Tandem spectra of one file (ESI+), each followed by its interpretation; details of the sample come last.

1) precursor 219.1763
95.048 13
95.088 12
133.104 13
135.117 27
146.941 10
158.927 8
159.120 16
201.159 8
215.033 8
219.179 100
Unassigned. Elutes at 2.4 min.

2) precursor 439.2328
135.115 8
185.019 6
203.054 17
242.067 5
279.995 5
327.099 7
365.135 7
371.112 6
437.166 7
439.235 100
Ion formula probably C21H36NaO8+. This scan alone may not settle the call. Elutes at 2.5 min.

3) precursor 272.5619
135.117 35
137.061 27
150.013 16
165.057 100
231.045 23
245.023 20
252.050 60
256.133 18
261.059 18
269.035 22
No annotation. Elutes at 2.7 min.

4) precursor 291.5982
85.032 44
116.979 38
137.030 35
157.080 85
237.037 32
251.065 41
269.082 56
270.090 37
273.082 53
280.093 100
Unassigned. Elutes at 3.0 min.

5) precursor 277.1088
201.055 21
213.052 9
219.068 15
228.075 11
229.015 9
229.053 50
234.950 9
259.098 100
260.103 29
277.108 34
Ion C15H17O5+, likely [M+H]+ of C15H16O5; structure open. This scan alone may not settle the call. Estimated probability 0.73. Elutes at 3.5 min.
Annotated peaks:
- 201.055 C12H9O3+ loss of C3H8O2
- 219.068 C12H11O4+ loss of C3H6O
- 229.053 C13H9O4+ loss of C2H8O
- 259.098 C15H15O4+ loss of H2O
- 277.108 precursor

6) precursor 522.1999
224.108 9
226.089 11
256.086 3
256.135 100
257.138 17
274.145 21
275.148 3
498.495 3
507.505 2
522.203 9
Ion formula probably C25H32NO11+. Estimated probability 0.79. Elutes at 3.7 min.
Annotated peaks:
- 224.108 C15H14NO+
- 226.089 C14H12NO2+
- 256.135 C16H18NO2+
- 274.145 C16H20NO3+
- 522.203 precursor

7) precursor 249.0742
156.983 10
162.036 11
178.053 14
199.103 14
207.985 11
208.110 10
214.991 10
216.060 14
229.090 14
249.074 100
Ion formula probably C11H14NaO5+. Another ion of the same compound would help confirm this. Elutes at 4.1 min.

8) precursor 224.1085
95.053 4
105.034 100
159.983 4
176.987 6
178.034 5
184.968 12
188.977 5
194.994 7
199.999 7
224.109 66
Ion formula C15H14NO+; adduct and structure open. This scan alone may not settle the call. Estimated probability 0.95. Elutes at 4.7 min.
Annotated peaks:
- 105.034 C7H5O+ loss of C8H9N
- 224.109 precursor

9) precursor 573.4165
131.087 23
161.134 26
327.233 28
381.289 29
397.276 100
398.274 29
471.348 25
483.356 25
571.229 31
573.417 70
Small ions: 161.134 C12H17+, 131.087 C10H11+. Elutes at 7.6 min.

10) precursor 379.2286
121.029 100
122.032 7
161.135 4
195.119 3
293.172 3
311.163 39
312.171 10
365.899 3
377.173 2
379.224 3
Candidate ion formulas, none certain: C25H31O3+, score 0.59. Under C25H31O3+: main product ions: 311.163 C20H23O3+, 161.135 C12H17+, 121.029 C7H5O2+. Elutes at 8.2 min.

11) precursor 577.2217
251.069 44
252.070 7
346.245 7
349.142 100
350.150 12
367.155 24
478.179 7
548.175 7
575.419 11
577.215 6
Ion formula probably C32H31FN4NaO4+. Estimated probability 0.58. Elutes at 8.3 min.
Chance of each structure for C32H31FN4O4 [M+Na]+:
- CCCn1c(=O)c2[nH]c(-c3ccc(OC(C(=O)Nc4ccc(F)cc4)c4ccccc4)cc3)cc2n(CCC)c1=O 0.32
- none of these 0.68

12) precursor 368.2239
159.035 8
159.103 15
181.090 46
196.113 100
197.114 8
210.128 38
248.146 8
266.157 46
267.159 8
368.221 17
Ion formula probably C23H30NO3+. Estimated probability 0.58. Elutes at 8.5 min.
Annotated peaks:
- 159.103 C8H15O3+
- 196.113 C14H14N+ loss of C9H16O3
- 210.128 C15H16N+ loss of C8H14O3
- 248.146 C18H18N+ loss of C5H12O3
- 266.157 C18H20NO+ loss of C5H10O2
- 368.221 precursor

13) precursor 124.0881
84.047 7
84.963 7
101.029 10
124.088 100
Ion formula probably C6H10N3+. This scan alone may not settle the call. Elutes at 9.0 min.

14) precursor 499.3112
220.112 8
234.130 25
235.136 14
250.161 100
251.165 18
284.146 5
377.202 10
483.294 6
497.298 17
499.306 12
Ion formula probably C36H39N2+. Estimated probability 0.61. Elutes at 11.5 min.
Annotated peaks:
- 220.112 C16H14N+
- 234.130 C17H16N+
- 250.161 C18H20N+
- 284.146 C21H18N+
- 377.202 C27H25N2+ loss of C9H14

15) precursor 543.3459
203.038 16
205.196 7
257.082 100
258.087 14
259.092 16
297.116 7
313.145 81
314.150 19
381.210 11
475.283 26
Neutral losses: C5H8 to 475.283. Candidate ion formulas, none certain: C28H51N2O6S+, score 0.38. Elutes at 12.0 min.

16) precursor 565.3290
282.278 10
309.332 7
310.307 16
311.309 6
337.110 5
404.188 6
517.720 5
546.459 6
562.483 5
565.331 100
Not annotated. Elutes at 12.8 min.

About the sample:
Source: Citrus sinensis
Instrument: maXis 4G
Preparation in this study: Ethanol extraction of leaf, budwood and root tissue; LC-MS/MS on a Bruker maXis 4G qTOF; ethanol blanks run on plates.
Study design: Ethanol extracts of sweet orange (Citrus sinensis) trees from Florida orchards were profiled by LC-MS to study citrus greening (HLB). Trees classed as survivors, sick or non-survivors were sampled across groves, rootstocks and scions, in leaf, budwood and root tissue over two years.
Extract: ethanol
Strain: Hamlin scion
Genotype: rootstock Swingle
Disease rating: 3.5
Material: Roots
Health: Sick
Setting: orchard grove
Data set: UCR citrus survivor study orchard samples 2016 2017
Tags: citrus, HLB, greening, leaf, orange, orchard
